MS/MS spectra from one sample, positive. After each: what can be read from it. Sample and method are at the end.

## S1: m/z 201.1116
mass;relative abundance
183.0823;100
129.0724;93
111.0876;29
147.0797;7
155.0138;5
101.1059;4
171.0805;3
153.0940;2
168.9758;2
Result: Best ion formula, uncertain: C10H17O4+. A better scan would help confirm this. Some main peaks are unassigned, so the spectrum may be mixed. tR 7.6 min.

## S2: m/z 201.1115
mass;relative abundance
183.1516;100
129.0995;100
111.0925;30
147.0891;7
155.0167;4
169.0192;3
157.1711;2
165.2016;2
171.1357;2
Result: Best ion formula, uncertain: C10H17O4+. A better scan would help confirm this. Some main peaks are unassigned, so the spectrum may be mixed. tR 7.6 min.

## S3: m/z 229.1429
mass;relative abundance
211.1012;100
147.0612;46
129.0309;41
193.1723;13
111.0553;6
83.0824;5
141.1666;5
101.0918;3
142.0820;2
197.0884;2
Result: Composition C12H21O4+; not identified further. A better scan would help confirm this. Some main peaks are unassigned, so the spectrum may be mixed. tR 7.6 min.

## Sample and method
Organism or sample type: Homo sapiens
Acquired on: LTQ Orbitrap Velos (Thermo Scientific)
Study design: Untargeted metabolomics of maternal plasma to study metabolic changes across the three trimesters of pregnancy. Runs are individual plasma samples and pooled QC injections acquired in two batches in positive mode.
Material: maternal plasma
Dataset: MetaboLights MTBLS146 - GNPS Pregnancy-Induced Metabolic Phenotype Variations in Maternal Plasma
